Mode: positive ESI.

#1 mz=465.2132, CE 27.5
303.076 / 100 = C18H11N2O3+ loss of C7H18N2O2;
301.070 / 50 = C14H11N3O5+•;
302.074 / 48;
288.052 / 33;
303.131 / 32;
286.047 / 18 = C13H8N3O5+ loss of C12H21N;
287.050 / 17;
260.058 / 13;
167.070 / 12 = C9H11O3+;
361.164 / 12 = C18H23N3O5+•;
259.056 / 10;
189.091 / 9 = C12H13O2+;
258.052 / 9 = C12H8N3O4+;
181.086 / 9 = C10H13O3+
Call: Tentative composition C25H29N4O5+. Confidence 0.61.

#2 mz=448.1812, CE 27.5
287.055 / 100;
151.039 / 97 = C8H7O3+;
211.061 / 94 = C10H11O5+;
268.118 / 90 = C13H18NO5+ loss of C6H12O6;
95.050 / 81 = C6H7O+;
229.071 / 71 = C10H13O6+;
85.029 / 56 = C4H5O2+;
243.088 / 51;
139.039 / 41 = C7H7O3+;
125.024 / 36 = C6H5O3+;
448.180 / 36 = C19H30NO11+ (precursor);
167.034 / 34 = C8H7O4+;
123.044 / 33 = C7H7O2+;
286.129 / 33 = C13H20NO6+ loss of C6H10O5
Call: C19H30NO11+; most likely C19H29NO11 as [M+H]+. No structure assigned. Confidence 0.78.

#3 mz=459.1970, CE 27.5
459.199 / 100 = C20H31N2O10+ (precursor);
85.077 / 88 = C4H9N2+;
279.134 / 61 = C14H19N2O4+ loss of C6H12O6;
107.049 / 39 = C7H7O+;
297.144 / 27 = C14H21N2O5+ loss of C6H10O5;
151.039 / 26 = C8H7O3+;
59.061 / 24 = C2H7N2+;
261.124 / 23 = C14H17N2O3+ loss of C6H14O7;
87.092 / 22 = C4H11N2+;
247.129 / 18 = C10H19N2O5+;
70.066 / 17 = C4H8N+;
85.029 / 16 = C4H5O2+;
125.024 / 16 = C6H5O3+;
97.076 / 14 = C5H9N2+
Call: Tentative composition C20H31N2O10+. Confidence 0.57.

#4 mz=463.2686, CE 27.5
301.070 / 100;
93.070 / 81 = C7H9+;
67.055 / 77 = C5H7+;
79.055 / 74 = C6H7+;
135.117 / 73 = C10H15+;
463.268 / 62 = C26H39O7+ (precursor);
107.086 / 52 = C8H11+;
81.071 / 50 = C6H9+;
91.055 / 47 = C7H7+;
55.055 / 39 = C4H7+;
163.112 / 36 = C11H15O+;
286.047 / 35;
145.101 / 29 = C11H13+;
83.050 / 26 = C5H7O+
Call: Tentative composition C26H39O7+. This spectrum alone may not be enough to confirm it. Confidence 0.53.

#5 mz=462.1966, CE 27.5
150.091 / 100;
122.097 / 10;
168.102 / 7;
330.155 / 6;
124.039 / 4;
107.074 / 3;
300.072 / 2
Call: Ranked ion formulas (unconfirmed): C20H32NO11+ (score 0.87, explains 91%). The first would be C20H28O11 as [M+NH4]+. Assuming C20H32NO11+: assigned ions: 330.155 C15H24NO7+, 168.102 C9H14NO2+, 150.091 C9H12NO+. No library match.

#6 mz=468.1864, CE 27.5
259.097 / 100 = C15H15O4+;
215.070 / 40 = C13H11O3+;
189.091 / 35 = C12H13O2+;
163.039 / 32 = C9H7O3+;
161.060 / 28 = C10H9O2+;
184.073 / 28 = C9H12O4+•;
97.065 / 17 = C6H9O+;
95.050 / 11 = C6H7O+;
217.086 / 11 = C13H13O3+;
277.106 / 11;
179.070 / 10 = C10H11O3+;
86.097 / 9;
213.091 / 9 = C14H13O2+;
160.052 / 7
Call: Tentative composition C22H30NO10+. Confidence 0.83.

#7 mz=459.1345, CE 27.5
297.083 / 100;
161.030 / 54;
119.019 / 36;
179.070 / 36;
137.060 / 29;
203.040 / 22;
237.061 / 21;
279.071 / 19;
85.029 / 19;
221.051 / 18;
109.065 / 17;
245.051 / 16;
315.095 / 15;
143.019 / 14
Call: Mass differences fit C6H10O5 to 297.083, C6H12O6 to 279.071. Low-mass fragments fit 109.065 C7H9O+, 85.029 C4H5O2+. Formula: undetermined. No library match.

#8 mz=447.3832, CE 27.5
165.091 / 100 = C10H13O2+;
69.071 / 92 = C5H9+;
447.383 / 77 = C29H51O3+ (precursor);
57.071 / 73 = C4H9+;
97.102 / 70 = C7H13+;
83.086 / 69 = C6H11+;
71.086 / 51 = C5H11+;
111.117 / 50 = C8H15+;
55.055 / 44 = C4H7+;
181.086 / 40 = C10H13O3+;
85.102 / 33 = C6H13+;
139.075 / 24 = C8H11O2+;
429.375 / 22 = C29H49O2+ loss of H2O;
125.133 / 18 = C9H17+
Call: Tentative composition C29H51O3+. This spectrum alone may not be enough to confirm it. Confidence 0.61.
Structure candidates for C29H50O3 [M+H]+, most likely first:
  21% Tocopherylquinone, CC1=C(C)C(=O)C(CCC(C)(O)CCCC(C)CCCC(C)CCCC(C)C)=C(C)C1=O
  10% Cc1c(O)c(C)c2c(c1CO)OC(C)(CCCC(C)CCCC(C)CCCC(C)C)CC2
  4% Cc1c(C)c2c(c(C)c1O)CCC(C)(CCCC(C)CCCC(C)CCCC(C)(C)O)O2
  3% CC1=C(C)C(C)(O)C(=O)C2=C1OC(C)(CCCC(C)CCCC(C)CCCC(C)C)CC2
  3% CCCCCCCCCCCCCCCCC(C)(O)CCC1=C(C)C(=O)C(C)=C(C)C1=O
  59% not listed

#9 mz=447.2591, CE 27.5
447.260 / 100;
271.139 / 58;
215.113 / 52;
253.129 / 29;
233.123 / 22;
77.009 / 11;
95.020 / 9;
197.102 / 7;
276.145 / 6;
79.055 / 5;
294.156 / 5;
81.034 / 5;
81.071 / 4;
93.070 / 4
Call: Low-mass fragments fit 93.070 C7H9+, 81.034 C5H5O+, 79.055 C6H7+. Formula: undetermined. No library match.

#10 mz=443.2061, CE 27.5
81.071 / 100 = C6H9+;
109.065 / 87 = C7H9O+;
79.055 / 78 = C6H7+;
93.070 / 65 = C7H9+;
163.039 / 54 = C9H7O3+;
91.055 / 50 = C7H7+;
123.081 / 49 = C8H11O+;
173.023 / 47;
339.123 / 44 = C20H19O5+ loss of C5H12O2;
135.080 / 43 = C9H11O+;
107.086 / 41 = C8H11+;
67.055 / 41 = C5H7+;
105.070 / 35 = C8H9+;
95.086 / 35 = C7H11+
Call: C25H31O7+; most likely C25H30O7 as [M+H]+. No structure assigned. Confidence 0.85.

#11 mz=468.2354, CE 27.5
184.073 / 100 = C5H15NO4P+;
104.107 / 68 = C5H14NO+;
86.097 / 45 = C5H12N+;
125.000 / 27 = C2H6O4P+;
468.236 / 25 = C20H39NO9P+ (precursor);
60.082 / 15 = C3H10N+;
71.074 / 5;
450.225 / 5;
98.985 / 3;
185.077 / 2;
259.097 / 2;
272.105 / 2;
85.029 / 2
Call: A weak lead: LPC 12:2;O2, C20H38NO9P, [M+H]+. Confidence 0.76.

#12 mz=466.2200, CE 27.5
184.073 / 100 = C5H15NO4P+;
86.097 / 31 = C5H12N+;
125.000 / 21 = C2H6O4P+;
60.082 / 7 = C3H10N+;
104.107 / 4;
98.985 / 3;
71.074 / 3;
307.165 / 2
Call: Tentative composition C20H37NO9P+. Confidence 0.75.

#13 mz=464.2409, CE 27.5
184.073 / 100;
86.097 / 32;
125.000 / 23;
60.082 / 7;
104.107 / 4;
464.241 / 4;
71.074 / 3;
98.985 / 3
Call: Ranked ion formulas (unconfirmed): C21H39NO8P+ (score 0.78, explains 78%); C26H35NNaO5+ (score 0.10, explains 78%). The first would be C21H38NO8P as [M+H]+. Assuming C21H39NO8P+: fragment formulas: 184.073 C5H15NO4P+, 125.000 C2H6O4P+, 104.107 C5H14NO+, 86.097 C5H12N+, 60.082 C3H10N+. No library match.

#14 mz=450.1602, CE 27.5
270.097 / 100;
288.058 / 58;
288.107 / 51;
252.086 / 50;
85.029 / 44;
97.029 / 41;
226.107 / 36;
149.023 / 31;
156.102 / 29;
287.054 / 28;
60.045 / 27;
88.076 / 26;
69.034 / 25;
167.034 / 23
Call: Mass differences fit C6H10O5 to 288.107, C6H12O6 to 270.097. Low-mass fragments fit 156.102 C8H14NO2+, 149.023 C8H5O3+, 97.029 C5H5O2+, 88.076 C4H10NO+, 85.029 C4H5O2+. Formula: undetermined. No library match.

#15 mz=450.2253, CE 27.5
184.073 / 100 = C5H15NO4P+;
86.097 / 30 = C5H12N+;
125.000 / 20 = C2H6O4P+;
259.097 / 7;
60.082 / 6 = C3H10N+;
288.058 / 5;
97.065 / 5 = C6H9O+;
104.107 / 4;
71.074 / 3;
215.070 / 3;
98.985 / 3;
450.226 / 3 = C20H37NO8P+ (precursor);
287.054 / 2;
173.024 / 2
Call: C20H37NO8P+; most likely C20H36NO8P as [M+H]+. No structure assigned. Confidence 0.71.
Structure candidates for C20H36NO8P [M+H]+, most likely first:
  12% CCCC=CC(=O)OCC(COP(=O)([O-])OCC[N+](C)(C)C)OC(=O)C=CCCC (in silico)
  88% not listed

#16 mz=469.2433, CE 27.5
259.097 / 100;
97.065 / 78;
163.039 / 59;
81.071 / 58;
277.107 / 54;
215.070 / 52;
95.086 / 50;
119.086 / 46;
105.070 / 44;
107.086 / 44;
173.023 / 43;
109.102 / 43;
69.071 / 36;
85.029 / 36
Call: Ranked ion formulas (unconfirmed): C24H37O9+ (score 0.78, explains 84%). The first would be C24H36O9 as [M+H]+. Assuming C24H37O9+: main product ions: 277.107 C15H17O5+, 215.070 C13H11O3+, 163.039 C9H7O3+, 119.086 C9H11+, 109.102 C8H13+, 107.086 C8H11+, 105.070 C8H9+, 97.065 C6H9O+, 95.086 C7H11+, 85.029 C4H5O2+, 81.071 C6H9+, 69.071 C5H9+. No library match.

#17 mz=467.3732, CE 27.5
67.055 / 100 = C5H7+;
467.373 / 89 = C28H51O5+ (precursor);
109.102 / 83 = C8H13+;
57.071 / 38 = C4H9+;
173.117 / 28 = C9H17O3+;
81.071 / 27 = C6H9+;
95.086 / 26 = C7H11+;
71.086 / 25 = C5H11+;
83.086 / 17 = C6H11+;
55.055 / 13 = C4H7+;
85.102 / 12 = C6H13+;
239.237 / 10 = C16H31O+;
69.071 / 8 = C5H9+;
91.055 / 7 = C7H7+
Call: Tentative composition C28H51O5+. Confidence 0.81.

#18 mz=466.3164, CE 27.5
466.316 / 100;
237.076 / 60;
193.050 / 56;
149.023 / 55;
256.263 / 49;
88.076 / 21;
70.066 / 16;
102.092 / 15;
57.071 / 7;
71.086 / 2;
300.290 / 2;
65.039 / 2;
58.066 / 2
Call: Ranked ion formulas (unconfirmed): C26H44NO6+ (score 0.85, explains 76%). Assuming C26H44NO6+: main product ions: 256.263 C16H34NO+, 237.076 C12H13O5+, 193.050 C10H9O4+, 149.023 C8H5O3+, 102.092 C5H12NO+, 88.076 C4H10NO+, 70.066 C4H8N+, 57.071 C4H9+. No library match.

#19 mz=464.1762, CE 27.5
284.112 / 100 = C13H18NO6+ loss of C6H12O6;
303.050 / 67;
107.050 / 63 = C7H7O+;
242.102 / 57 = C11H16NO5+;
224.091 / 52 = C11H14NO4+;
266.102 / 46 = C13H16NO5+ loss of C6H14O7;
85.029 / 40 = C4H5O2+;
79.055 / 35 = C6H7+;
256.118 / 32 = C12H18NO5+;
76.076 / 24 = C3H10NO+;
464.175 / 22 = C19H30NO12+ (precursor);
69.034 / 22 = C4H5O+;
91.055 / 21 = C7H7+;
97.029 / 20 = C5H5O2+
Call: Tentative composition C19H30NO12+. Confidence 0.89.

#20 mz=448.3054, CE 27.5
287.055 / 100;
448.306 / 91 = C26H42NO5+ (precursor);
219.065 / 83 = C12H11O4+;
256.263 / 52 = C16H34NO+ loss of C10H8O4;
175.039 / 46 = C10H7O3+;
147.044 / 23 = C9H7O2+;
88.076 / 21 = C4H10NO+;
70.066 / 18 = C4H8N+;
102.092 / 13 = C5H12NO+;
180.041 / 9;
136.016 / 7;
132.021 / 6;
57.071 / 5 = C4H9+;
153.018 / 4 = C7H5O4+
Call: Tentative composition C26H42NO5+. Confidence 0.51.

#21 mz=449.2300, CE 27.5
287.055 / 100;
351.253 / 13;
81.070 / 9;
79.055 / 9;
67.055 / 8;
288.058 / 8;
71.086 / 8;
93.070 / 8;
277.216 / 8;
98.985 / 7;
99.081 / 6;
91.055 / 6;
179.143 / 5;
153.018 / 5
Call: Low-mass fragments fit 99.081 C6H11O+, 93.070 C7H9+, 91.055 C7H7+, 81.070 C6H9+. Formula: undetermined. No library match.

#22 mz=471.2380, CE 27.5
201.055 / 100 = C12H9O3+;
311.128 / 98 = C19H19O4+ loss of C8H16O3;
81.071 / 63 = C6H9+;
283.133 / 62 = C18H19O3+ loss of C9H16O4;
125.096 / 53 = C8H13O+;
213.055 / 48 = C13H9O3+;
79.055 / 40 = C6H7+;
435.217 / 36 = C27H31O5+ loss of 2 H2O;
173.060 / 36 = C11H9O2+;
241.122 / 35 = C16H17O2+;
227.071 / 28 = C14H11O3+;
107.086 / 27 = C8H11+;
165.091 / 24 = C10H13O2+;
177.055 / 22 = C10H9O3+
Call: Tentative composition C27H35O7+. Confidence 0.81.

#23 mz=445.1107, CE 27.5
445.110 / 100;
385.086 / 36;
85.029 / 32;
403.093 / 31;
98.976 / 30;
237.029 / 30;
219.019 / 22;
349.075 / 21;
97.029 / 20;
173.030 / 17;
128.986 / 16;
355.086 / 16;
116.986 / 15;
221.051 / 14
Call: Low-mass fragments fit 97.029 C5H5O2+, 85.029 C4H5O2+. Formula: undetermined. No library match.

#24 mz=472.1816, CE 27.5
310.129 / 100 = C15H20NO6+ loss of C6H10O5;
472.183 / 54 = C21H30NO11+ (precursor);
162.055 / 38 = C9H8NO2+;
85.029 / 36 = C4H5O2+;
232.097 / 35 = C13H14NO3+;
180.066 / 34 = C9H10NO3+;
292.118 / 33 = C15H18NO5+ loss of C6H12O6;
264.124 / 27 = C14H18NO4+;
278.103 / 26 = C14H16NO5+ loss of C7H14O6;
190.087 / 24 = C11H12NO2+;
69.034 / 24 = C4H5O+;
208.061 / 22 = C10H10NO4+;
162.091 / 21 = C10H12NO+;
97.029 / 18 = C5H5O2+
Call: Tentative composition C21H30NO11+. Confidence 0.86.

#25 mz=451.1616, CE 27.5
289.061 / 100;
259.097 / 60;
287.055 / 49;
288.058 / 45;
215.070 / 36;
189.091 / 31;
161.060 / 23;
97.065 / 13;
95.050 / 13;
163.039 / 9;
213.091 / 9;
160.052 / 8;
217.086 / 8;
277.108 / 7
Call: Low-mass fragments fit 97.065 C6H9O+, 95.050 C6H7O+. Ranked ion formulas (unconfirmed): C23H23N4O6+ (score 0.12, explains 100%). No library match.

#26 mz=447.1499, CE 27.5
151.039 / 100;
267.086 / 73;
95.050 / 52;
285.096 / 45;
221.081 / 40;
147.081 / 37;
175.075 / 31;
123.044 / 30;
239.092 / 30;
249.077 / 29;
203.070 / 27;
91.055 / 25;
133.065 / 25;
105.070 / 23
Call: Mass differences fit C6H12O6 to 267.086, C12H20O10 to 123.044. Low-mass fragments fit 123.044 C7H7O2+, 105.070 C8H9+, 95.050 C6H7O+, 91.055 C7H7+. Formula: undetermined. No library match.

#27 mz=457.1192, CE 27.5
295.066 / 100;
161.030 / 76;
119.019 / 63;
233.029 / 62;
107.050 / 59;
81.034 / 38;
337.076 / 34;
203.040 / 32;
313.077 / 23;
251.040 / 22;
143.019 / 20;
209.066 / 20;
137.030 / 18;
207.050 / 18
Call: Mass differences fit C6H10O5 to 295.066. Low-mass fragments fit 107.050 C7H7O+, 81.034 C5H5O+. Formula: undetermined. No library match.

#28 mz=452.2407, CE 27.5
184.073 / 100 = C5H15NO4P+;
86.097 / 31 = C5H12N+;
125.000 / 23 = C2H6O4P+;
60.082 / 7 = C3H10N+;
104.107 / 4;
452.241 / 4 = C20H39NO8P+ (precursor);
71.074 / 3;
98.985 / 3
Call: Tentative composition C20H39NO8P+. Confidence 0.88.

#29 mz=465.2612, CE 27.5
311.258 / 100 = C19H35O3+ loss of C3H7O5P;
98.985 / 45 = H4O4P+;
155.010 / 44 = C3H8O5P+;
69.071 / 23 = C5H9+;
83.086 / 21 = C6H11+;
55.055 / 20 = C4H7+;
447.252 / 14 = C22H40O7P+ loss of H2O;
55.019 / 13 = C3H3O+;
97.102 / 11 = C7H13+;
237.221 / 10 = C16H29O+;
81.071 / 10 = C6H9+;
57.034 / 10 = C3H5O+;
57.071 / 9 = C4H9+;
67.055 / 9 = C5H7+
Call: A weak lead: LPG 16:1, C22H43O9P, [M+H-H2O]+. Confidence 0.59.

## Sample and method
Study organism: Lonicera japonica
Instrument: Q Exactive
Project: Reference metabolome of Lonicera japonica, several tissues, redundant spectra removed
